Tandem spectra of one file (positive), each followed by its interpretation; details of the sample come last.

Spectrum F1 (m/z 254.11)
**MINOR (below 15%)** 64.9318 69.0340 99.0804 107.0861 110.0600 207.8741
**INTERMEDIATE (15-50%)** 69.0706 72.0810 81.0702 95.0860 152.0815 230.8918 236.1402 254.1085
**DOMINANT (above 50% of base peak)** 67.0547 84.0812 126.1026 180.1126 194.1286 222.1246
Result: Low-mass fragments fit 110.0600 C6H8NO+, 99.0804 C6H11O+, 84.0812 C5H10N+, 72.0810 C4H10N+, 69.0706 C5H9+, 69.0340 C4H5O+, 67.0547 C5H7+. Observed at 240 s.

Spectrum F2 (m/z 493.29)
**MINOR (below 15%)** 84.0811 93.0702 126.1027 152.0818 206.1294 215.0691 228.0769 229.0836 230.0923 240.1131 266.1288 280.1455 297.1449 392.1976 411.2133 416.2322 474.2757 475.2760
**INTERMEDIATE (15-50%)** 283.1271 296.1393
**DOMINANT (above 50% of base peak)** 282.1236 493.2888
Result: Low-mass fragments fit 152.0818 C7H10N3O+, 84.0811 C5H10N+. Observed at 240 s.

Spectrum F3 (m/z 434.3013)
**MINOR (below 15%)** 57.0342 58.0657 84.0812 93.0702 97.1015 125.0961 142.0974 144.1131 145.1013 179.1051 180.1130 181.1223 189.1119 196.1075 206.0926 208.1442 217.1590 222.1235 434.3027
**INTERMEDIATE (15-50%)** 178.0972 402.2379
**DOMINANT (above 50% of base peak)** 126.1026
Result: Low-mass fragments fit 144.1131 C6H14N3O+, 125.0961 C8H13O+, 97.1015 C7H13+, 84.0812 C5H10N+, 58.0657 C3H8N+, 57.0342 C3H5O+. Observed at 243 s.

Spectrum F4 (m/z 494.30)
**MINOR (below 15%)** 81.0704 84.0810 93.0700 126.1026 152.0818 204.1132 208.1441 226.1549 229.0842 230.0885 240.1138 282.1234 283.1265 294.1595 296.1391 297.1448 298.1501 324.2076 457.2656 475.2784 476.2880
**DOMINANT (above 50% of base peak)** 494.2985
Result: Low-mass fragments fit 152.0818 C7H10N3O+, 93.0700 C7H9+, 84.0810 C5H10N+, 81.0704 C6H9+. Observed at 243 s.

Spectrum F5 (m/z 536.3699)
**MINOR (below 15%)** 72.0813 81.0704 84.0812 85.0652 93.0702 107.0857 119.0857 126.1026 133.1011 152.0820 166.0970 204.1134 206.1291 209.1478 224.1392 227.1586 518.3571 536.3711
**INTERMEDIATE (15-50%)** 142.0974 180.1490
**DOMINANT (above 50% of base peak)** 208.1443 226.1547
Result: Low-mass fragments fit 142.0974 C6H12N3O+, 84.0812 C5H10N+. Observed at 245 s.

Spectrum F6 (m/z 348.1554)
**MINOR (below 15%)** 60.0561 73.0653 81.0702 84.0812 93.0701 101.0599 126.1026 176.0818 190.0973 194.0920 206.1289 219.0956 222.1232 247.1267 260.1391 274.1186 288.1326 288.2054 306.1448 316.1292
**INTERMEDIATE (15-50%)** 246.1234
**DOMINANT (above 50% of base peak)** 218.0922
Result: Low-mass fragments fit 101.0599 C5H9O2+, 73.0653 C4H9O+. Observed at 245 s.

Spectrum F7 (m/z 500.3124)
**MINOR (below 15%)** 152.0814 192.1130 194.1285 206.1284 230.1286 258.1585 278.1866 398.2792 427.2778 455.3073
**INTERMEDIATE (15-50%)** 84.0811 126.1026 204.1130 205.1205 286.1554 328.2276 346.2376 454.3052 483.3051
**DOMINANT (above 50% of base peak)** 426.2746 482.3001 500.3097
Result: Low-mass fragments fit 152.0814 C7H10N3O+, 84.0811 C5H10N+. Observed at 246 s.

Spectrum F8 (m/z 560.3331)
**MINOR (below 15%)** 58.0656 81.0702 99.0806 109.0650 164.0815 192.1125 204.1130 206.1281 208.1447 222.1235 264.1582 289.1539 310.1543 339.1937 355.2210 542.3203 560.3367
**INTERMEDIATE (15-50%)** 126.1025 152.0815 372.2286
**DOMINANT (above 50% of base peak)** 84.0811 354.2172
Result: Low-mass fragments fit 152.0815 C7H10N3O+, 84.0811 C5H10N+. Observed at 246 s.

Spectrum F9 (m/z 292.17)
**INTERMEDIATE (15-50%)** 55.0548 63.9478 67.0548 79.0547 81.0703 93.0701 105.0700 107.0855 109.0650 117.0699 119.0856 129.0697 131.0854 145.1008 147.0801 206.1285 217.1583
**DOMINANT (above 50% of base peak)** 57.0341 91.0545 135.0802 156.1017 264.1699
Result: Low-mass fragments fit 145.1008 C11H13+, 131.0854 C10H11+, 129.0697 C10H9+, 119.0856 C9H11+, 117.0699 C9H9+, 109.0650 C7H9O+, 107.0855 C8H11+, 105.0700 C8H9+, 93.0701 C7H9+, 91.0545 C7H7+, 81.0703 C6H9+, 79.0547 C6H7+, 67.0548 C5H7+, 57.0341 C3H5O+, 55.0548 C4H7+. Observed at 246 s.

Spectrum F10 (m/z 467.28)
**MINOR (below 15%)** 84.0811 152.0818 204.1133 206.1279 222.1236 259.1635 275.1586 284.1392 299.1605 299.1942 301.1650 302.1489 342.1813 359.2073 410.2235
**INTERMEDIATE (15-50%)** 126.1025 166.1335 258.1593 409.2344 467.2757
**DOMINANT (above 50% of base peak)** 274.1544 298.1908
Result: Low-mass fragments fit 166.1335 C9H16N3+, 152.0818 C7H10N3O+, 84.0811 C5H10N+. Observed at 246 s.

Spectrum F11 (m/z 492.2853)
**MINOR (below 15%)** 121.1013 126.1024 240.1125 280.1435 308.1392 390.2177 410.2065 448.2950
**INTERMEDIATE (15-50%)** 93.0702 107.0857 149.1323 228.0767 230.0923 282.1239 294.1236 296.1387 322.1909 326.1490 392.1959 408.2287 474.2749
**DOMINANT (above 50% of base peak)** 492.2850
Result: Low-mass fragments fit 149.1323 C11H17+, 121.1013 C9H13+, 107.0857 C8H11+, 93.0702 C7H9+. Observed at 247 s.

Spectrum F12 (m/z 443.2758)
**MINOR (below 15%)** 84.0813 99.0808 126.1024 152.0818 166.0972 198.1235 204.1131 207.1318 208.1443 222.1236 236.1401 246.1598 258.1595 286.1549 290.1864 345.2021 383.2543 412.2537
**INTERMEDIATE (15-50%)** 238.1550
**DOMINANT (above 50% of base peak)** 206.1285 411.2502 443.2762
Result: Low-mass fragments fit 166.0972 C8H12N3O+, 152.0818 C7H10N3O+, 84.0813 C5H10N+. Observed at 248 s.

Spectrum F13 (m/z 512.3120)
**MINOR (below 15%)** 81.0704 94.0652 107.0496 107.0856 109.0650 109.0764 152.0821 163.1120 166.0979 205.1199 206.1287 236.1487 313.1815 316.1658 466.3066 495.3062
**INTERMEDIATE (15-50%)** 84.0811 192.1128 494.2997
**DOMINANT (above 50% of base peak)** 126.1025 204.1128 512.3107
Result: Low-mass fragments fit 163.1120 C11H15O+, 152.0821 C7H10N3O+, 109.0764 C6H9N2+, 109.0650 C7H9O+, 94.0652 C6H8N+, 84.0811 C5H10N+, 81.0704 C6H9+. Observed at 249 s.

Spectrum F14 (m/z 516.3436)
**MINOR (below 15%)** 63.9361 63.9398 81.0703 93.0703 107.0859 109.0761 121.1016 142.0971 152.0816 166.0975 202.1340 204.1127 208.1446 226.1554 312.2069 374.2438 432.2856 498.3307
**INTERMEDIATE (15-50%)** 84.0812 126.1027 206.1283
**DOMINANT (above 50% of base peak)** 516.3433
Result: Low-mass fragments fit 166.0975 C8H12N3O+, 152.0816 C7H10N3O+, 142.0971 C6H12N3O+, 121.1016 C9H13+, 109.0761 C6H9N2+, 107.0859 C8H11+, 93.0703 C7H9+, 84.0812 C5H10N+, 81.0703 C6H9+. Observed at 249 s.

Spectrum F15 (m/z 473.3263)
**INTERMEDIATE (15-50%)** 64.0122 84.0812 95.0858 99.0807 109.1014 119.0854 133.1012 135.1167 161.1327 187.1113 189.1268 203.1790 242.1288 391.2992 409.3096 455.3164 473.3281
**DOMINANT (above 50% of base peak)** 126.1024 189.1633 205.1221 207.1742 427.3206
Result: Low-mass fragments fit 161.1327 C12H17+, 135.1167 C10H15+, 133.1012 C10H13+, 119.0854 C9H11+, 109.1014 C8H13+, 99.0807 C6H11O+, 95.0858 C7H11+, 84.0812 C5H10N+. Observed at 249 s.

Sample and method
Sample origin: Euphorbiaceae
Acquired on: Q-Exactive Plus
Preparation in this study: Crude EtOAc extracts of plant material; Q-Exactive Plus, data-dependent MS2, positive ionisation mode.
Material: plant crude extract
Method: Q-Exactive Plus, ddMS2, positive mode
Extract: ethyl acetate
Setting: New Caledonia
Data set: New Caledonian Euphorbiaceae part1
Tags: euphorbiaceae, new-caledonia
Accession: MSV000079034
